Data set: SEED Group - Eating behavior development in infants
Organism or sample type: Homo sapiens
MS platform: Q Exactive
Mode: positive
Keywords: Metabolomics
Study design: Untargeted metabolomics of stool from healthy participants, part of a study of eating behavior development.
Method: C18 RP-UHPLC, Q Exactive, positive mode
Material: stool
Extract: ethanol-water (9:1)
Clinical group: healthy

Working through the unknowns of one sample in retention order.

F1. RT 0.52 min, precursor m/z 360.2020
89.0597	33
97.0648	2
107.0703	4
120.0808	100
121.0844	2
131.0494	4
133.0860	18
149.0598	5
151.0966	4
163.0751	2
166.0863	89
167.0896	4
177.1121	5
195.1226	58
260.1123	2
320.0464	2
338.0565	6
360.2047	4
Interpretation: Tentative formulas, best first: C17H30NO7+ (score 0.61, explains 82%). If C17H30NO7+: assigned ions: 195.1226 C8H19O5+, 177.1121 C8H17O4+, 166.0863 C9H12NO2+, 149.0598 C9H9O2+, 89.0597 C4H9O2+.

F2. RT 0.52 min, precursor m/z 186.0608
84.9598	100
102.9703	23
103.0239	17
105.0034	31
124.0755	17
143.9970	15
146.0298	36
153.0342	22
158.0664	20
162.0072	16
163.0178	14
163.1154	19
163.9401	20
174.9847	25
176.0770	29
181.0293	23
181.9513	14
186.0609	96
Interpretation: Losses from the precursor: CO to 158.0664.

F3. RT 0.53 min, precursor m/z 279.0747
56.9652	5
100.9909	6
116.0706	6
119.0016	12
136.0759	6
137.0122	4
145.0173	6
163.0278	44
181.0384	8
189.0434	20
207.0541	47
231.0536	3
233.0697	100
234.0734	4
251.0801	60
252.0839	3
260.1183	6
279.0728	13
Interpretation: Likely metal adduct ion.

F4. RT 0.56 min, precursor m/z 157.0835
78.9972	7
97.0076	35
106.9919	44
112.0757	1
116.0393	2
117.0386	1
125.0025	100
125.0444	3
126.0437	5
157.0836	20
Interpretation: Tentative composition C6H14NaO3+. This scan alone may not settle the call. Some main peaks are unassigned, so the spectrum may be mixed.

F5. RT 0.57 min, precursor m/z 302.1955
55.0547	3	C4H7+
62.0605	3	C2H8NO+
81.0699	3	C6H9+
84.0811	4	C5H10N+ tetrahydropyridinium (piperidine type)
85.0651	4	C5H9O+
97.0650	3	C6H9O+
102.0913	29	C5H12NO+
119.0189	6
120.0201	3
121.0164	2
123.1168	10	C9H15+
145.0497	16	C6H9O4+ (*CCOC(=O)CCC(=O)O)
162.0762	20	C6H12NO4+
173.0658	2
202.1074	66	C9H16NO4+
203.1108	4
246.1337	2
302.1956	100	C15H28NO5+ precursor
Interpretation: Likely CC1(C)CC(O)CC(C)(C)N1CCOC(=O)CCC(=O)O (C15H27NO5, [M+H]+).
Structure candidates for C15H27NO5 [M+H]+, most likely first: CC1(C)CC(O)CC(C)(C)N1CCOC(=O)CCC(=O)O (71%); other (29%)

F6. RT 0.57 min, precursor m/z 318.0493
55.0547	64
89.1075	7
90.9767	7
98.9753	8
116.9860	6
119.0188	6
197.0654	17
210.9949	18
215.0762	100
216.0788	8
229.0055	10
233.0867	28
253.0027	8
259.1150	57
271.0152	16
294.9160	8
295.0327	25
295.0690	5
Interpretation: Low-mass fragments fit 89.1075 C4H13N2+, 55.0547 C4H7+.

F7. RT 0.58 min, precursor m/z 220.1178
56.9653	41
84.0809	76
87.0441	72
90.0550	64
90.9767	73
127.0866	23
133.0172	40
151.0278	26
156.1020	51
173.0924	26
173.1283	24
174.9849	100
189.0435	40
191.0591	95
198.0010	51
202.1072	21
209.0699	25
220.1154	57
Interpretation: Ion C9H18NO5+, likely [M+H]+ of C9H17NO5; structure open.

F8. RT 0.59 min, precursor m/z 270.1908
59.0496	9	C3H7O+
87.0441	68	C4H7O2+
89.0598	61	C4H9O2+
93.0699	9	C7H9+
103.0390	79	C4H7O3+
107.0702	10	C4H11O3+
119.0703	8	C5H11O3+
121.0854	11	C5H13O3+
131.0703	13	C6H11O3+
133.0859	24
147.0652	13	C6H11O4+
151.0965	8	C6H15O4+
163.0968	9
175.0965	100	C8H15O4+ (C3H13NO2 lost)
193.1073	10	C8H17O5+ (C3H11NO lost)
207.1227	8	C9H19O5+ (C2H9NO lost)
210.9946	9
235.1176	59
Interpretation: Ion C11H28NO6+, likely [M+NH4]+ of C11H24O6; structure open.

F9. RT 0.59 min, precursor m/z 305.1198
55.0548	1	C4H7+
72.0813	1
116.0707	1
191.0593	1
215.0891	2	C8H16NaO5+ (C3H6O3 lost)
231.0838	20	C8H16NaO6+ (C3H6O2 lost)
258.9277	1
259.1147	3	C10H20NaO6+ (CH2O2 lost)
259.1442	1
260.1183	1
263.9039	4
277.0226	1
282.0287	1
287.0301	1
300.0388	2
305.1203	100	C11H22NaO8+ precursor
Interpretation: Tentative composition C11H22NaO8+. This scan alone may not settle the call.

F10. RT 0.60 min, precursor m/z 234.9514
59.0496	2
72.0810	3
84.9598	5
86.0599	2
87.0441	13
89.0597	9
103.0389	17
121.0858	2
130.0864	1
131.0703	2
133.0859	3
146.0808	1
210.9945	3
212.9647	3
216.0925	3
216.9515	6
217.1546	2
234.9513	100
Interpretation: No confident match or formula.

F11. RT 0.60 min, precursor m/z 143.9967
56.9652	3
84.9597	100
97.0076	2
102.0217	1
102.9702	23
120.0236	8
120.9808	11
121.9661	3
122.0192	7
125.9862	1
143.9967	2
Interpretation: Likely inorganic or metal-containing ion.

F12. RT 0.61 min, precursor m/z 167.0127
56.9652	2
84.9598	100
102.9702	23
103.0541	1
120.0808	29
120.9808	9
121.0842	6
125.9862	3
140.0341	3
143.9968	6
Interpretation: Reads as calcium adduct ion (CaC5H7N2O2+).

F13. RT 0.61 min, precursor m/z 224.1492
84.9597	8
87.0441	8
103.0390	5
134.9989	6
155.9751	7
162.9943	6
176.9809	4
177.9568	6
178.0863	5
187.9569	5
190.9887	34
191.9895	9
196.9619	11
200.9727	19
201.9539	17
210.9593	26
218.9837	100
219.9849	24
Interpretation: Tentative composition C9H22NO5+. Another ion of the same compound would help confirm this. Some main peaks are unassigned, so the spectrum may be mixed.

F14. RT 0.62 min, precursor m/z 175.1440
59.0496	8	C3H7O+
69.0701	17	C5H9+
74.0240	7	C2H4NO2+
74.0603	24	C3H8NO+
84.9598	8
86.0965	42	C5H12N+ (C3H7NO2 lost)
87.0441	96	C4H7O2+ (C4H12N2 lost)
97.0076	16
102.0549	65	C4H8NO2+ (C4H11N lost)
106.9919	40
112.0757	32	C6H10NO+ (C2H9NO lost)
125.0025	100
129.1022	85	C6H13N2O+ (C2H6O lost)
130.0863	33	C6H12NO2+ (C2H7N lost)
158.0027	26
158.1176	43	C8H16NO2+ (NH3 lost)
163.9626	12
175.1435	78	C8H19N2O2+ precursor
Interpretation: Composition C8H19N2O2+; not identified further.

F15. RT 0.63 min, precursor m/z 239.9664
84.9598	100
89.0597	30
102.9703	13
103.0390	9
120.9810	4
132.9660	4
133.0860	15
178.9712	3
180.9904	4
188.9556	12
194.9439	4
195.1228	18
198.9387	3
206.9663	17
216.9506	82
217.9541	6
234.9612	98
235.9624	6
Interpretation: Reads as calcium adduct ion (CaC3H6NO9+).
